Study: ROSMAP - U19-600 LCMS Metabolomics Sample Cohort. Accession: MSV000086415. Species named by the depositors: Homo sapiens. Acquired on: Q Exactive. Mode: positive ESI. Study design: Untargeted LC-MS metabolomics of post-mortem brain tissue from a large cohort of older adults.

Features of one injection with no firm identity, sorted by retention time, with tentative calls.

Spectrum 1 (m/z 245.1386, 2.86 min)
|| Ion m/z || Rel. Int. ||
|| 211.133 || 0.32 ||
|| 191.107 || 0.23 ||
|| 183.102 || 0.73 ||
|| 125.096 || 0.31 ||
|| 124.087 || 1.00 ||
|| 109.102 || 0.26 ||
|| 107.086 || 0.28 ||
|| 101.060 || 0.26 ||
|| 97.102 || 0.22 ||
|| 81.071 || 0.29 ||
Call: Mass differences fit 3 H2O to 191.107. Fragments with one fitting formula: 125.096 C8H13O+, 124.087 C6H10N3+, 109.102 C8H13+, 107.086 C8H11+, 101.060 C5H9O2+, 97.102 C7H13+.

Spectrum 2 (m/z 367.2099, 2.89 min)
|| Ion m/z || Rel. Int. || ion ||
|| 367.209 || 1.00 || precursor ||
|| 351.214 || 0.09 ||  ||
|| 349.200 || 0.09 || C18H30NaO5+ (loss of H2O) ||
|| 165.091 || 0.03 || C10H13O2+ ||
|| 161.096 || 0.03 ||  ||
|| 147.117 || 0.03 || C11H15+ ||
|| 145.101 || 0.04 || C11H13+ ||
|| 137.096 || 0.03 || C9H13O+ ||
|| 113.096 || 0.03 || C7H13O+ ||
|| 95.086 || 0.08 || C7H11+ ||
Call: Ion formula probably C18H32NaO6+. A better scan would help confirm this. (p = 0.88)

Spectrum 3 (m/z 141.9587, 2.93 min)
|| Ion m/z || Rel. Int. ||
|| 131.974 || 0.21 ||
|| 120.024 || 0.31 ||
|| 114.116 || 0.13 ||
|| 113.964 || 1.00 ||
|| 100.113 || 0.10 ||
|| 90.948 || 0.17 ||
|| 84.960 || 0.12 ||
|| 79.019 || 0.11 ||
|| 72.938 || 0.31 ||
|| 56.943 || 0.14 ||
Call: Reads as inorganic or metal-containing ion. (p = 0.80)
